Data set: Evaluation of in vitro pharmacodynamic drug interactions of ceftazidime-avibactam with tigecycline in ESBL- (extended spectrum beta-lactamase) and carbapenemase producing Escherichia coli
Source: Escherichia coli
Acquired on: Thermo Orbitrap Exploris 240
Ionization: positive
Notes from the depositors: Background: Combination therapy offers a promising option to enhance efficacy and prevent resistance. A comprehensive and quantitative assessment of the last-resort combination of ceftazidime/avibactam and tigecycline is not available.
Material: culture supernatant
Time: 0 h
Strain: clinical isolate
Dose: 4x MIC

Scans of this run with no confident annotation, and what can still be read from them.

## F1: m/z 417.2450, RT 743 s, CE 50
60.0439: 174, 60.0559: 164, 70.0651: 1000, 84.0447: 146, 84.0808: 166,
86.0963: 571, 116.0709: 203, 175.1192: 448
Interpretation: [M+H]+ of C17H32N6O6; a weak lead is Arg-Ile-Glu, CCC(C)C(NC(=O)C(N)CCCN=C(N)N)C(=O)NC(CCC(=O)O)C(=O)O or something close to it. Estimated probability 0.50.
Peak assignments: m/z 60.0439 C2H6NO+ | m/z 70.0651 C4H8N+ | m/z 84.0447 C4H6NO+ | m/z 84.0808 C5H10N+ | m/z 86.0963 C5H12N+ | m/z 116.0709 C5H10NO2+ | m/z 175.1192 C6H15N4O2+

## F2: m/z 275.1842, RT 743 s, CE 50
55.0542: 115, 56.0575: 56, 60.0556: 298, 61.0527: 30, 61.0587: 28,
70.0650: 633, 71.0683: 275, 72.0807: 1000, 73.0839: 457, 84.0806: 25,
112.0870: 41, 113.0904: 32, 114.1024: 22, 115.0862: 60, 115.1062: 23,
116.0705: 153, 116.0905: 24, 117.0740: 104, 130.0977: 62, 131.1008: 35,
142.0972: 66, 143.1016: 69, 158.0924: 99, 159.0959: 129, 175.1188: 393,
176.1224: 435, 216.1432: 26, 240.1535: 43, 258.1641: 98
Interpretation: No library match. Formula: undetermined. By mass alone: 158.0924 C6H12N3O2+, 142.0972 C6H12N3O+, 130.0977 C5H12N3O+, 115.0862 C5H11N2O+, 72.0807 C4H10N+, 70.0650 C4H8N+, 55.0542 C4H7+. Often a marker: 70.0650 (proline immonium); isomers are possible. The spectrum may be mixed.

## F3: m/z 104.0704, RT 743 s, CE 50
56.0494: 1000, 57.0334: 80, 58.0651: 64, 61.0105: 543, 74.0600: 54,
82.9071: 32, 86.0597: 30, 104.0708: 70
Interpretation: Ion C4H10NO2+, likely [M+H]+ of C4H9NO2; structure open. Estimated probability 0.86.
Chance of each structure for C4H9NO2 [M+H]+: (3-aminooxetan-3-yl)methanol, NC1(CO)COC1 11% | other 89%
Peak assignments: m/z 56.0494 C3H6N+ loss of CH4O2 | m/z 57.0334 C3H5O+ loss of CH5NO | m/z 58.0651 C3H8N+ loss of CH2O2 | m/z 74.0600 C3H8NO+ loss of CH2O | m/z 104.0708 precursor

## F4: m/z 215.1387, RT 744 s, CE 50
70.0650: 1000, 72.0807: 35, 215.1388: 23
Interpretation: [M+H]+ of C10H18N2O3; probably H-Pro-Val-OH, CC(C)C(NC(=O)C1CCCN1)C(=O)O or a near isomer. Likely class: Carboxylic acids and derivatives. Estimated probability 0.78.
Chance of each structure for C10H18N2O3 [M+H]+: H-Pro-Val-OH, CC(C)C(NC(=O)C1CCCN1)C(=O)O 78% | other 22%
Peak assignments: m/z 70.0650 C4H8N+ | m/z 215.1388 precursor

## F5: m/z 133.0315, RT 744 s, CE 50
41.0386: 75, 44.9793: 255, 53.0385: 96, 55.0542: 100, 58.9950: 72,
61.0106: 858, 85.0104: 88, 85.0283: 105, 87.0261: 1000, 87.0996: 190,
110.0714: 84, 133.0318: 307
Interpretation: Ion C5H9O2S+, likely [M+H]+ of C5H8O2S; structure open. Estimated probability 0.72. The spectrum may be mixed.
Chance of each structure for C5H8O2S [M+H]+: 3-methylsulfanyloxolan-2-one, CSC1CCOC1=O 19% | other 81%
Peak assignments: m/z 41.0386 C3H5+ loss of C2H4O2S | m/z 44.9793 CHS+ loss of C4H8O2 | m/z 53.0385 C4H5+ loss of CH4O2S | m/z 55.0542 C4H7+ loss of CH2O2S | m/z 58.9950 C2H3S+ loss of C3H6O2 | m/z 61.0106 C2H5S+ loss of C3H4O2 | m/z 85.0104 C4H5S+ loss of CH4O2 | m/z 85.0283 C4H5O2+ loss of CH4S | m/z 87.0261 C4H7S+ loss of CH2O2 | m/z 133.0318 precursor

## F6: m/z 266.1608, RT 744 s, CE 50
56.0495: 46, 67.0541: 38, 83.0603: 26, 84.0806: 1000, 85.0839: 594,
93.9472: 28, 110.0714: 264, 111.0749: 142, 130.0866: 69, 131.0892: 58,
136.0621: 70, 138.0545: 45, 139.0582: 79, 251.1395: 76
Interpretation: Best ion formula, uncertain: C12H20N5O2+. Estimated probability 0.51.
Peak assignments: m/z 56.0495 C3H6N+ | m/z 84.0806 C5H10N+ | m/z 110.0714 C5H8N3+ | m/z 130.0866 C6H12NO2+ | m/z 136.0621 C5H6N5+ | m/z 138.0545 C7H8NO2+

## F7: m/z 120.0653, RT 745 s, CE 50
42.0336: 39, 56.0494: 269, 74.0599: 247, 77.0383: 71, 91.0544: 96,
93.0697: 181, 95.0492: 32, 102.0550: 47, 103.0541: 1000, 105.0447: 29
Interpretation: Composition C4H10NO3+; not identified further.

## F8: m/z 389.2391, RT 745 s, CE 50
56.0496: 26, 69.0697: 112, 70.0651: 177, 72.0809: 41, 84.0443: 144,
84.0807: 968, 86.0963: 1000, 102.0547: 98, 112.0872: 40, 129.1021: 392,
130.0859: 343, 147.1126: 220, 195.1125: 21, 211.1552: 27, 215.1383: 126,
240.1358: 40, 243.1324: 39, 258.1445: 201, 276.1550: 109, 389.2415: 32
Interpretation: [M+H]+ of C17H32N4O6; a weak lead is glutamylleucyllysine, CC(C)CC(NC(=O)C(N)CCC(=O)O)C(=O)NC(CCCCN)C(=O)O or something close to it. Likely class: Polypeptides. Estimated probability 0.52.
Chance of each structure for C17H32N4O6 [M+H]+: glutamylleucyllysine, CC(C)CC(NC(=O)C(N)CCC(=O)O)C(=O)NC(CCCCN)C(=O)O 21% | leucylglutamyllysine, CC(C)CC(N)C(=O)NC(CCC(=O)O)C(=O)NC(CCCCN)C(=O)O 9% | glutamylisoleucyllysine, CCC(C)C(NC(=O)C(N)CCC(=O)O)C(=O)NC(CCCCN)C(=O)O 6% | IEK, CCC(C)C(N)C(=O)NC(CCC(=O)O)C(=O)NC(CCCCN)C(=O)O 4% | other 60%
Peak assignments: m/z 69.0697 C5H9+ | m/z 70.0651 C4H8N+ | m/z 72.0809 C4H10N+ | m/z 84.0443 C4H6NO+ | m/z 84.0807 C5H10N+ | m/z 86.0963 C5H12N+ | m/z 102.0547 C4H8NO2+ | m/z 129.1021 C6H13N2O+ | m/z 130.0859 C6H12NO2+ | m/z 147.1126 C6H15N2O2+ | m/z 215.1383 C10H19N2O3+ | m/z 258.1445 C11H20N3O4+ | m/z 276.1550 C11H22N3O5+ | m/z 389.2415 precursor

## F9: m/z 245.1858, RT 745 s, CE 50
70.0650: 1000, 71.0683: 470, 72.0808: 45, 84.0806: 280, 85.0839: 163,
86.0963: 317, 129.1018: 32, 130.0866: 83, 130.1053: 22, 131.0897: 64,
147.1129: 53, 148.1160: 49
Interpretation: Ion C12H25N2O3+, likely [M+H]+ of C12H24N2O3; structure open. Likely class: Carboxylic acids and derivatives. Estimated probability 0.73. The spectrum may be mixed.
Chance of each structure for C12H24N2O3 [M+H]+: 6-amino-2-(hexanoylamino)hexanoic acid, CCCCCC(=O)NC(CCCCN)C(=O)O 11% | Ornithine-C7:0, CCCCCCC(=O)NC(CCCN)C(=O)O 5% | other 84%
Peak assignments: m/z 70.0650 C4H8N+ | m/z 72.0808 C4H10N+ | m/z 84.0806 C5H10N+ | m/z 86.0963 C5H12N+ | m/z 130.0866 C6H12NO2+ | m/z 147.1129 C6H15N2O2+ loss of C6H10O

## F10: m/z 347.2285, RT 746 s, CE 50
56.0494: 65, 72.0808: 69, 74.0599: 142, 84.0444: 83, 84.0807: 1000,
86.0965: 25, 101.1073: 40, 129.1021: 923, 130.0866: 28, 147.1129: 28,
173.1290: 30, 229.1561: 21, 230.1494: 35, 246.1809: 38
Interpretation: [M+H]+ of C15H30N4O5; a weak lead is Thr-Lys-Val, CC(C)C(NC(=O)C(CCCCN)NC(=O)C(N)C(C)O)C(=O)O or something close to it. Likely class: Polypeptides. Estimated probability 0.52.
Chance of each structure for C15H30N4O5 [M+H]+: Thr-Lys-Val, CC(C)C(NC(=O)C(CCCCN)NC(=O)C(N)C(C)O)C(=O)O 42% | other 58%
Peak assignments: m/z 56.0494 C3H6N+ | m/z 72.0808 C4H10N+ | m/z 74.0599 C3H8NO+ | m/z 84.0444 C4H6NO+ | m/z 84.0807 C5H10N+ | m/z 129.1021 C6H13N2O+

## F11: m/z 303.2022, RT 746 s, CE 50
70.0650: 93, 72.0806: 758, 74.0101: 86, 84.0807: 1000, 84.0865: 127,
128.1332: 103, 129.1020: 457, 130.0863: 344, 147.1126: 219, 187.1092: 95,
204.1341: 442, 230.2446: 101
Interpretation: [M+H]+ of C13H26N4O4; a weak lead is valylglycyllysine, CC(C)C(N)C(=O)NCC(=O)NC(CCCCN)C(=O)O or something close to it. Likely class: Polypeptides. Estimated probability 0.63.
Chance of each structure for C13H26N4O4 [M+H]+: valylglycyllysine, CC(C)C(N)C(=O)NCC(=O)NC(CCCCN)C(=O)O 63% | other 37%
Peak assignments: m/z 70.0650 C4H8N+ | m/z 72.0806 C4H10N+ | m/z 84.0807 C5H10N+ | m/z 129.1020 C6H13N2O+ | m/z 130.0863 C6H12NO2+ | m/z 147.1126 C6H15N2O2+ | m/z 204.1341 C8H18N3O3+ loss of C5H9NO

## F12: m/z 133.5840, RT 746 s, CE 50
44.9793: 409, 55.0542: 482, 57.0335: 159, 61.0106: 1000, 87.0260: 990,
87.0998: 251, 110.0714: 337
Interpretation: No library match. Formula: undetermined. The spectrum may be mixed.

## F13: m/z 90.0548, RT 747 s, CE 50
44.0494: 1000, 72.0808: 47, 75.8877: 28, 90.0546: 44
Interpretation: Ion C3H8NO2+, likely [M+H]+ of C3H7NO2; structure open. Estimated probability 0.76.
Chance of each structure for C3H7NO2 [M+H]+: Alanine, CC(N)C(=O)O 34% | Sarcosine, CNCC(=O)O 4% | beta-Alanine, NCCC(=O)O 4% | other 58%
Peak assignments: m/z 44.0494 C2H6N+ loss of CH2O2 | m/z 90.0546 precursor

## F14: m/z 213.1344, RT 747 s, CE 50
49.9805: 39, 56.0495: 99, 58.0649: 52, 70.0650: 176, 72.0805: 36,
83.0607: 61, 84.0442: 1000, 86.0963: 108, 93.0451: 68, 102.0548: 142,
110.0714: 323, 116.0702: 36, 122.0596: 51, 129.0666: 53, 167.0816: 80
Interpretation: Best ion formula, uncertain: C9H17N4O2+. Estimated probability 0.65.
Chance of each structure for C9H16N4O2 [M+H]+: 3-aminopropyl (2S)-2-amino-3-(1H-imidazol-5-yl)propanoate, NCCCOC(=O)C(N)Cc1cnc[nH]1 34% | NC(Cc1cnc[nH]1)C(=O)NCCCO (in silico) 4% | other 62%
Peak assignments: m/z 56.0495 C3H6N+ | m/z 58.0649 C3H8N+ | m/z 70.0650 C4H8N+ | m/z 83.0607 C4H7N2+ | m/z 84.0442 C4H6NO+ | m/z 86.0963 C5H12N+ | m/z 93.0451 C5H5N2+ | m/z 102.0548 C4H8NO2+ | m/z 110.0714 C5H8N3+ | m/z 122.0596 C7H8NO+ loss of C2H9N3O | m/z 129.0666 C5H9N2O2+ loss of C4H8N2 | m/z 167.0816 C8H11N2O2+ loss of CH6N2

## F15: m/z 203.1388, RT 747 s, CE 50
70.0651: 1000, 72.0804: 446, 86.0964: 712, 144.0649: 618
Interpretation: Ion C9H19N2O3+, likely [M+H]+ of C9H18N2O3; structure open. Estimated probability 0.76.
Chance of each structure for C9H18N2O3 [M+H]+: H-ile-ala-oh, CCC(C)C(N)C(=O)NC(C)C(=O)O 10% | other 90%
Peak assignments: m/z 70.0651 C4H8N+ | m/z 72.0804 C4H10N+ | m/z 86.0964 C5H12N+ | m/z 144.0649 C6H10NO3+ loss of C3H9N

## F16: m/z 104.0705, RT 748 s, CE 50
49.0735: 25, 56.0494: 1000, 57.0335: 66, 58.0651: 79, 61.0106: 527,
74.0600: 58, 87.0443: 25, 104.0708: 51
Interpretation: Ion C4H10NO2+, likely [M+H]+ of C4H9NO2; structure open. Estimated probability 0.86.
Chance of each structure for C4H9NO2 [M+H]+: (3-aminooxetan-3-yl)methanol, NC1(CO)COC1 11% | other 89%
Peak assignments: m/z 56.0494 C3H6N+ loss of CH4O2 | m/z 57.0335 C3H5O+ loss of CH5NO | m/z 58.0651 C3H8N+ loss of CH2O2 | m/z 74.0600 C3H8NO+ loss of CH2O | m/z 104.0708 precursor
